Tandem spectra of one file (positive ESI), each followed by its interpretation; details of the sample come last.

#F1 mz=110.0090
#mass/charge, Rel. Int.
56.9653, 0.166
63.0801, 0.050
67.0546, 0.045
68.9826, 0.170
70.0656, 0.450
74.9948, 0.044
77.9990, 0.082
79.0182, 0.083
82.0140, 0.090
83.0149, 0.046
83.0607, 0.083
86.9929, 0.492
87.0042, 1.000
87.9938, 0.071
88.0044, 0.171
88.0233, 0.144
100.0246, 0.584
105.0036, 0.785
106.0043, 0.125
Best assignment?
Reads as magnesium adduct ion (MgC3H4NO2+). Confidence 0.78. Retention time: 224 s.

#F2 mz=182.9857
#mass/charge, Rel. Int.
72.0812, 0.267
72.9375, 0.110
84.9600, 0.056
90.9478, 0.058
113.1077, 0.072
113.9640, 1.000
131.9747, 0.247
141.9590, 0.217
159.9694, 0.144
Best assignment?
Reads as iron adduct ion (FeC5H7N2O2+). Confidence 0.82. Retention time: 225 s.

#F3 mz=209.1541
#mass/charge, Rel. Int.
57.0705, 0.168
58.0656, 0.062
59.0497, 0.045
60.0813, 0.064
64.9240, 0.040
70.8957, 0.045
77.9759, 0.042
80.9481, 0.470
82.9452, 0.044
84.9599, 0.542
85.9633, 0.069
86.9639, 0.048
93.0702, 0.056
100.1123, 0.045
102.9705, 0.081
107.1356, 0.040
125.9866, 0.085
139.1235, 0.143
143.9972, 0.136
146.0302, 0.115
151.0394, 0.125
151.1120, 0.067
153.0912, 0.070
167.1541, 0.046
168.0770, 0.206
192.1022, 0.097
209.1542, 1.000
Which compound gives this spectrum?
Tentative composition C13H21O2+. A better scan would help confirm this. Some main peaks are unassigned, so the spectrum may be mixed. Retention time: 225 s.

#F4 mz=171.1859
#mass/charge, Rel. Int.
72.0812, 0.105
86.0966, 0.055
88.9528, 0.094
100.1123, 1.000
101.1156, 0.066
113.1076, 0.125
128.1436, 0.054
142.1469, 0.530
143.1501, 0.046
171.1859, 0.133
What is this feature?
Ion C10H23N2+, likely [M+H]+ of C10H22N2; structure open. Confidence 0.89. Retention time: 226 s.
Annotated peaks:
72.0812 C4H10N+ (loss of C6H13N)
86.0966 C5H12N+ (loss of C5H11N)
100.1123 C6H14N+ (loss of C4H9N)
113.1076 C6H13N2+ (loss of C4H10)
128.1436 C8H18N+ (loss of C2H5N)
171.1859 C10H23N2+ (precursor)
Ranked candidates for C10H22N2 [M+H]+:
N,N,N',N'-tetraethylethene-1,2-diamine, CCN(C=CN(CC)CC)CC 0.17
none of these 0.83

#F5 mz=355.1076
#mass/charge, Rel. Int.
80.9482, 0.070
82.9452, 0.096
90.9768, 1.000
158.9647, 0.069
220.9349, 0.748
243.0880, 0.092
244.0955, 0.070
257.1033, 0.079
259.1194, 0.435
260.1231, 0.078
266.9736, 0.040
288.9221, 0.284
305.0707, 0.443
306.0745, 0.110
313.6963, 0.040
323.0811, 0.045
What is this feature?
Composition C14H19N4O5S+; not identified further. A better scan would help confirm this. Some main peaks are unassigned, so the spectrum may be mixed. Retention time: 226 s.

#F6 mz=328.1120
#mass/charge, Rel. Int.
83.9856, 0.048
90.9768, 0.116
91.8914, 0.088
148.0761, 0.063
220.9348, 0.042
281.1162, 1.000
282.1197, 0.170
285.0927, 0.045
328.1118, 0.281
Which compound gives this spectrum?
Tentative formulas, best first: C17H18N3O2S+ (score 0.86, explains 55%). Top candidate: [M+H]+ of C17H17N3O2S. Retention time: 228 s.

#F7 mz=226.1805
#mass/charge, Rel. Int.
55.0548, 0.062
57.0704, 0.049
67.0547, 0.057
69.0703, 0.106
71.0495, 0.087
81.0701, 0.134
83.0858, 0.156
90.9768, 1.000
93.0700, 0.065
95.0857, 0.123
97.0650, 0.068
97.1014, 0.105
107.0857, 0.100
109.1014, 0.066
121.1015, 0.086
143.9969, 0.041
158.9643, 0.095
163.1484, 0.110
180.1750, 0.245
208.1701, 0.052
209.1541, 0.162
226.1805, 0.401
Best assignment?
Tentative composition C13H24NO2+. Confidence 0.88. Retention time: 230 s.
Annotated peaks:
55.0548 C4H7+
57.0704 C4H9+
67.0547 C5H7+
69.0703 C5H9+
71.0495 C4H7O+
81.0701 C6H9+
83.0858 C6H11+
93.0700 C7H9+
95.0857 C7H11+
97.0650 C6H9O+
97.1014 C7H13+
107.0857 C8H11+
109.1014 C8H13+
121.1015 C9H13+
163.1484 C12H19+ (loss of CH5NO2)
180.1750 C12H22N+ (loss of CH2O2)
208.1701 C13H22NO+ (loss of H2O)
209.1541 C13H21O2+ (loss of NH3)
226.1805 C13H24NO2+ (precursor)

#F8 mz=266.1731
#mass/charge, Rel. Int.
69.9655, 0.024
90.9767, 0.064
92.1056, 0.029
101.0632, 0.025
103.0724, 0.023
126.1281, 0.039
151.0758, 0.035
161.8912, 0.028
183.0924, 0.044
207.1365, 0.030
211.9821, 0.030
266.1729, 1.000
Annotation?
Composition C13H25NNaO3+; not identified further. Another ion of the same compound would help confirm this. Retention time: 230 s.

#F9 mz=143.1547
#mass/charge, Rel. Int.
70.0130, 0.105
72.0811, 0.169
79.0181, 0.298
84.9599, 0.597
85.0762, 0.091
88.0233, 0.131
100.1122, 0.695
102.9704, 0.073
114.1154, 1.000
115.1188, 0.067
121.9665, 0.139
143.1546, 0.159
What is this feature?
Ion C8H19N2+, likely [M+H]+ of C8H18N2; structure open. Confidence 0.75. Retention time: 231 s.
Annotated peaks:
72.0811 C4H10N+ (loss of C4H9N)
85.0762 C4H9N2+ (loss of C4H10)
100.1122 C6H14N+ (loss of C2H5N)
143.1546 C8H19N2+ (precursor)

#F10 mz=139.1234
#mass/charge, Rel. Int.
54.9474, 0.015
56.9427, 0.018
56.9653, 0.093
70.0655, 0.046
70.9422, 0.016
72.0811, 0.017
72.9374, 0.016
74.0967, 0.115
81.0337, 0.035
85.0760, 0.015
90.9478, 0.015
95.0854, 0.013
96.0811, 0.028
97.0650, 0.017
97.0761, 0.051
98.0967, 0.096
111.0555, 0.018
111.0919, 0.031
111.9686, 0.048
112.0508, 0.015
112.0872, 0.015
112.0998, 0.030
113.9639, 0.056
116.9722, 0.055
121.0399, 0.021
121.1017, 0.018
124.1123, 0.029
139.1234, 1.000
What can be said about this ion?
Tentative composition C8H15N2+. This spectrum alone may not be enough to confirm it. Retention time: 231 s.

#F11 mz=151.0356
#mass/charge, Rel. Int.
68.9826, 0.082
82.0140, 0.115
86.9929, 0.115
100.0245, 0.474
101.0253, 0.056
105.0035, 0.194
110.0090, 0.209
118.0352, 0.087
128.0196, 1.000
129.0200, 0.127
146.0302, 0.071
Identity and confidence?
Reads as magnesium adduct ion (MgC5H7N2O2+). Confidence 0.79. Retention time: 234 s.

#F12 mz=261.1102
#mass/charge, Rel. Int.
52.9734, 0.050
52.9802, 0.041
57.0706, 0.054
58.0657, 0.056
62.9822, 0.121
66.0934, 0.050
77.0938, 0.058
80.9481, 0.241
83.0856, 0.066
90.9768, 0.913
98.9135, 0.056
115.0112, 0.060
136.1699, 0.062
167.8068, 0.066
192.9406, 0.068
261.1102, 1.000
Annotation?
Likely inorganic or metal-containing ion. Confidence 0.80. Retention time: 236 s.

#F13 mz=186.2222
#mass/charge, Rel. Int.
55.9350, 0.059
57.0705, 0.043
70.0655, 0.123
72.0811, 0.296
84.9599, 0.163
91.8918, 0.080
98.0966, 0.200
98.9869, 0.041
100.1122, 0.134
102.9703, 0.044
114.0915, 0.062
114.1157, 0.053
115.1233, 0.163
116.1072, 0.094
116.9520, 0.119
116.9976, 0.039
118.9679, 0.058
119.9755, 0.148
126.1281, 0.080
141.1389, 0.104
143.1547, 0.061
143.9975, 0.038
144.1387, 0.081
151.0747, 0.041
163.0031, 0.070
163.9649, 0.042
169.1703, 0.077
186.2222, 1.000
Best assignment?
Tentative composition C12H28N+. Retention time: 237 s.

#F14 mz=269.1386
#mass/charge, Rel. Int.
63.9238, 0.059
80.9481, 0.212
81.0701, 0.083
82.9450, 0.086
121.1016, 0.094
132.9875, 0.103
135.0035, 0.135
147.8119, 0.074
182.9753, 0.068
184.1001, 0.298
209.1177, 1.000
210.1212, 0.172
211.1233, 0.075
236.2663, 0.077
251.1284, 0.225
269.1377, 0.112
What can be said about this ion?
Ion C14H21O5+, likely [M+H]+ of C14H20O5; structure open. Confidence 0.73. Retention time: 238 s.
Annotated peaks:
81.0701 C6H9+
121.1016 C9H13+
209.1177 C12H17O3+ (loss of C2H4O2)
251.1284 C14H19O4+ (loss of H2O)
269.1377 C14H21O5+ (precursor)
Ranked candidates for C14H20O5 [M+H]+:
CCCCCc1oc(CCC(=O)O)c(C(=O)O)c1C 0.51
none of these 0.49

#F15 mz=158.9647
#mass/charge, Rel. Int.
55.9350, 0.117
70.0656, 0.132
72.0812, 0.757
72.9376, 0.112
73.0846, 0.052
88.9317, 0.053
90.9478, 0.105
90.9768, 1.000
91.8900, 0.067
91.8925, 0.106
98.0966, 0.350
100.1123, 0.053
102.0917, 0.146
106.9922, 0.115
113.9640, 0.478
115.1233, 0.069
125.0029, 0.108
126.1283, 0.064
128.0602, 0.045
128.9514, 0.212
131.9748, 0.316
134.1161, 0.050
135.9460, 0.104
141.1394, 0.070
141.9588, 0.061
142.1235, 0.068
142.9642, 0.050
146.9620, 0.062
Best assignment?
Likely inorganic or metal-containing ion. A better scan would help confirm this. Confidence 0.78. Retention time: 238 s.

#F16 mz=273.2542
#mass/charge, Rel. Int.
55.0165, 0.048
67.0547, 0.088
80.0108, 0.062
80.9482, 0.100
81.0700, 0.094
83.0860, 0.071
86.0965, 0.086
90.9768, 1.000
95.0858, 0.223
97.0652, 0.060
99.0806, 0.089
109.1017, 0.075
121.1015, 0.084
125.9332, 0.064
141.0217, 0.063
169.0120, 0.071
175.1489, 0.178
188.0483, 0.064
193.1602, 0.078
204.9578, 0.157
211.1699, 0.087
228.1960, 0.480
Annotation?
Mass differences fit C2H7N to 228.1960. By mass alone: 109.1017 C8H13+, 99.0806 C6H11O+, 95.0858 C7H11+, 86.0965 C5H12N+, 83.0860 C6H11+, 81.0700 C6H9+, 67.0547 C5H7+. Retention time: 245 s.

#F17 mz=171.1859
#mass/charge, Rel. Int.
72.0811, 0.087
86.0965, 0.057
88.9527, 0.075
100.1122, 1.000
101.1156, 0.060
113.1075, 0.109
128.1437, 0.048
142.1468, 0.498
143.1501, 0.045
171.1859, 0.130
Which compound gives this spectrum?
Ion C10H23N2+, likely [M+H]+ of C10H22N2; structure open. Confidence 0.88. Retention time: 246 s.
Annotated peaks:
72.0811 C4H10N+ (loss of C6H13N)
86.0965 C5H12N+ (loss of C5H11N)
100.1122 C6H14N+ (loss of C4H9N)
113.1075 C6H13N2+ (loss of C4H10)
128.1437 C8H18N+ (loss of C2H5N)
171.1859 C10H23N2+ (precursor)
Ranked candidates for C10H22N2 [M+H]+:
N,N,N',N'-tetraethylethene-1,2-diamine, CCN(C=CN(CC)CC)CC 0.17
none of these 0.83

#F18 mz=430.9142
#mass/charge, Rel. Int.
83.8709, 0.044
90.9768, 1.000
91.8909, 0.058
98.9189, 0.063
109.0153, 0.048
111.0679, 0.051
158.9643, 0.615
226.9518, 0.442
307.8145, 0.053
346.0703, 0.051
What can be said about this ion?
Reads as salt cluster ion (C6H6O12Na7+). Confidence 0.84. Retention time: 246 s.

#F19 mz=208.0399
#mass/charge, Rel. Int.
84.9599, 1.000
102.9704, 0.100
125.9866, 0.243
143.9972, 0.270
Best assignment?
Reads as calcium adduct ion (CaC7H10N3O2+). Confidence 0.80. Retention time: 250 s.

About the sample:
Organism: Homo sapiens
MS platform: Q Exactive
Material: serum
Dataset: U19 T1000 Serum Untargeted Metabolomics
